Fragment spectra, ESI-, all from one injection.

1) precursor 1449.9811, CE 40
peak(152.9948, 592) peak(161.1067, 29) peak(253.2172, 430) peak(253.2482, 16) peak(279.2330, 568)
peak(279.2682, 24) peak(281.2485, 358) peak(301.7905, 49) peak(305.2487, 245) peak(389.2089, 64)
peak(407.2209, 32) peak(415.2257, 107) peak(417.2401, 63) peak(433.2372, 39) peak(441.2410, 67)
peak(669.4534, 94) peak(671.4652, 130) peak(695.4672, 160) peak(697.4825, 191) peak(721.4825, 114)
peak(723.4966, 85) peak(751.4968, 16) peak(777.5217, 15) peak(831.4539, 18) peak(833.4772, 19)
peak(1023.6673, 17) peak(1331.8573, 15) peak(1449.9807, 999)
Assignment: Ion formula probably C81H143O17P2-. Eluted at 9.0 min.
Peak formulas, by exact mass: 1449.9807 C81H143O17P2- (precursor); 441.2410 C23H38O6P-; 433.2372 C28H33O4-; 417.2401 C21H38O6P-; 389.2089 C19H34O6P-; 305.2487 C20H33O2-; 281.2485 C18H33O2-; 279.2330 C18H31O2-; 253.2172 C16H29O2-; 152.9948 C3H6O5P-

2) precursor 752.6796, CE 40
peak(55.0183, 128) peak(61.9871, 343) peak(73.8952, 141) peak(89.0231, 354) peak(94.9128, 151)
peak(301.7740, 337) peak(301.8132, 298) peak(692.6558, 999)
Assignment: Ion formula probably C46H90NO6-. Eluted at 9.0 min.

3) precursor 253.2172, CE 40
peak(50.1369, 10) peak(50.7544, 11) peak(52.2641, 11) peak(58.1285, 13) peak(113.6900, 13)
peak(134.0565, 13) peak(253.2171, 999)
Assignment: Ion formula probably C16H29O2-. This scan alone may not settle the call. Eluted at 9.0 min.

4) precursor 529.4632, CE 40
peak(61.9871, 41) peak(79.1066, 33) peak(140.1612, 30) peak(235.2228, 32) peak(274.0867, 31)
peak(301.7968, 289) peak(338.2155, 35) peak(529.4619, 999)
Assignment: Ion formula probably C35H61O3-. This scan alone may not settle the call. Eluted at 8.9 min.

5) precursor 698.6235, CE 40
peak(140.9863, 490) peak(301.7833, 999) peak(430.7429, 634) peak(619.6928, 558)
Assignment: Likely inorganic or metal-containing ion. Eluted at 9.0 min.

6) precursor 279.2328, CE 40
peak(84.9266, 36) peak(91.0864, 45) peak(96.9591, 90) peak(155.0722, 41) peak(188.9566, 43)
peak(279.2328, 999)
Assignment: Ion formula probably C18H31O2-. Possibly formed in the source. Eluted at 8.9 min.

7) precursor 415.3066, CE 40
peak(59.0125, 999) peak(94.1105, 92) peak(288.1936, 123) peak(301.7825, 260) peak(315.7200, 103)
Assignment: Ion formula probably C23H43O6-. Eluted at 8.9 min.

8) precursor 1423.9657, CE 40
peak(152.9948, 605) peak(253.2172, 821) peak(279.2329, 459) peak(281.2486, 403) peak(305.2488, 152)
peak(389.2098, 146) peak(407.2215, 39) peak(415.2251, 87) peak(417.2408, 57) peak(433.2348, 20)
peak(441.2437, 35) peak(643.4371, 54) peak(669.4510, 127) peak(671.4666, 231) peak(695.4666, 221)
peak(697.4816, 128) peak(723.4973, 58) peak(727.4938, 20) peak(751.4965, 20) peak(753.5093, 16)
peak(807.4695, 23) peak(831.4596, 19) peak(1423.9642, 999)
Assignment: Ion formula probably C79H141O17P2-. Eluted at 8.9 min.
Peak formulas, by exact mass: 1423.9642 C79H141O17P2- (precursor); 441.2437 C30H33O3-; 417.2408 C21H38O6P-; 415.2251 C21H36O6P-; 407.2215 C26H31O4-; 389.2098 C19H34O6P-; 305.2488 C20H33O2-; 281.2486 C18H33O2-; 279.2329 C18H31O2-; 253.2172 C16H29O2-; 152.9948 C3H6O5P-

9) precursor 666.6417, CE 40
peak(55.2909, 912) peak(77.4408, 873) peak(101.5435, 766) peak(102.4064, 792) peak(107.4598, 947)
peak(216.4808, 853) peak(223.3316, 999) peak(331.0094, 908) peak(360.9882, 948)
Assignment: Ion formula probably C42H84NO4-. This scan alone may not settle the call. Some main peaks are unassigned, so the spectrum may be mixed. Eluted at 8.9 min.

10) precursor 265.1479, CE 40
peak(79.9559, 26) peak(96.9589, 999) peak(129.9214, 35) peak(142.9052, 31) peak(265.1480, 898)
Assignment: Ion formula probably C12H25O4S-. Eluted at 8.9 min.

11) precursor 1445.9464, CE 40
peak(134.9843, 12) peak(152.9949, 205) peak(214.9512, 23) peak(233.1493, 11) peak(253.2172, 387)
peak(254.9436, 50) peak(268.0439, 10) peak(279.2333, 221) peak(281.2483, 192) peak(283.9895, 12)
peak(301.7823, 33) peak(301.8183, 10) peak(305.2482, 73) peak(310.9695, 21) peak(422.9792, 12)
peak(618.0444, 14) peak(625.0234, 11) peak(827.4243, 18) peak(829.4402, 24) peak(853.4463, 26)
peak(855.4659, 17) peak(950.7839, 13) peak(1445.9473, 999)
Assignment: Ion formula probably C79H140NaO17P2-. This ion alone may not settle the call. Eluted at 8.9 min.
Peak formulas, by exact mass: 1445.9473 C79H140NaO17P2- (precursor); 310.9695 C6H10NaO9P2-; 305.2482 C20H33O2-; 281.2483 C18H33O2-; 279.2333 C18H31O2-; 254.9436 C3H6NaO8P2-; 253.2172 C16H29O2-; 214.9512 C3H5O7P2-

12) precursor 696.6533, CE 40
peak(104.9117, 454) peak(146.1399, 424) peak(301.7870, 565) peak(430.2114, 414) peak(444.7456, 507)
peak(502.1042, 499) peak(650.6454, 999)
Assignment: Ion formula probably C43H86NO5-. Some main peaks are unassigned, so the spectrum may be mixed. Eluted at 8.9 min.

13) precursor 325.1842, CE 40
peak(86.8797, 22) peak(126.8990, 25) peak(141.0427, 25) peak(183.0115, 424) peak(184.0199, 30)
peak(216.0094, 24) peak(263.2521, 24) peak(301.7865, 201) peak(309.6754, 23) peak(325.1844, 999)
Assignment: [M-H]- of C18H30O3S; a weak lead is 4-dodecan-2-ylbenzenesulfonic acid, CCCCCCCCCCC(C)c1ccc(S(=O)(=O)O)cc1 or something close to it. Likely class: Benzene and substituted derivatives. Eluted at 8.8 min.
Ranked candidates for C18H30O3S [M-H]-: 4-dodecan-3-ylbenzenesulfonic acid, CCCCCCCCCC(CC)c1ccc(S(=O)(=O)O)cc1 0.10; 4-dodecan-2-ylbenzenesulfonic acid, CCCCCCCCCCC(C)c1ccc(S(=O)(=O)O)cc1 0.08; 4-dodecan-5-ylbenzenesulfonic acid, CCCCCCCC(CCCC)c1ccc(S(=O)(=O)O)cc1 0.04; 4-dodecan-4-ylbenzenesulfonic acid, CCCCCCCCC(CCC)c1ccc(S(=O)(=O)O)cc1 0.04; 4-dodecan-6-ylbenzenesulfonic acid, CCCCCCC(CCCCC)c1ccc(S(=O)(=O)O)cc1 0.03; other 0.71
Peak formulas, by exact mass: 325.1844 C18H29O3S- (precursor); 183.0115 C8H7O3S- loss of C10H22

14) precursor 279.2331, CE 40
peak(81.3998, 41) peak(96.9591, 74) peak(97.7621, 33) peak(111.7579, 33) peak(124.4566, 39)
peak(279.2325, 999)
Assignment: Ion formula probably C18H31O2-. This scan alone may not settle the call. Eluted at 8.8 min.

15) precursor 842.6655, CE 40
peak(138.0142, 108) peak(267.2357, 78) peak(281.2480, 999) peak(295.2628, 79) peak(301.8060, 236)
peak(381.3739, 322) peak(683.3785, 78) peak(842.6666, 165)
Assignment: C48H93NO8P-; most likely C48H94NO8P as [M-H]-. No structure assigned. Eluted at 8.9 min.
Peak formulas, by exact mass: 842.6666 C48H93NO8P- (precursor); 381.3739 C25H49O2-; 295.2628 C19H35O2-; 281.2480 C18H33O2-

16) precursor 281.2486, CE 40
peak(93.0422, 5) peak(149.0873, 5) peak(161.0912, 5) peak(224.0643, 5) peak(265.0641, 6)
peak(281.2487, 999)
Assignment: Ion formula probably C18H33O2-. Possibly formed in the source. Eluted at 9.0 min.

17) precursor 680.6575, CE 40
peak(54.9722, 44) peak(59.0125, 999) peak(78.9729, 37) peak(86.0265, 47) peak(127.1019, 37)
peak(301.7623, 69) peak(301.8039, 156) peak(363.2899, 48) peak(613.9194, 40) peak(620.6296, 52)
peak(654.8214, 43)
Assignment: Ion formula probably C43H86NO4-. This scan alone may not settle the call. Eluted at 8.9 min.

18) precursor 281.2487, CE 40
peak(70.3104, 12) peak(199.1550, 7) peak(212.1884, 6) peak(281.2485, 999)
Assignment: Ion formula probably C18H33O2-. This scan alone may not settle the call. Eluted at 8.9 min.

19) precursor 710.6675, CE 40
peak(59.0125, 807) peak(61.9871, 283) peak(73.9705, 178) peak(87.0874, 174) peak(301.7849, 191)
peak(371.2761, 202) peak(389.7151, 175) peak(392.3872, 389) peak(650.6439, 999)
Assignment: The ion is C44H88NO5-. Eluted at 8.9 min.

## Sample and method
Organism or sample type: Homo sapiens; Rickettsia parkeri
MS platform: Thermo Q Exactive HF hybrid Orbitrap
Study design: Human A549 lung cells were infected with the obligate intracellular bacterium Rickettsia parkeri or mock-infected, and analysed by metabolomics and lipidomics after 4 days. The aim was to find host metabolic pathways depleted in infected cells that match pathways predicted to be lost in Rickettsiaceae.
Strain: A549
Material: A549 cells
Time: 4 days
Treatment: Rickettsia parkeri infection
Data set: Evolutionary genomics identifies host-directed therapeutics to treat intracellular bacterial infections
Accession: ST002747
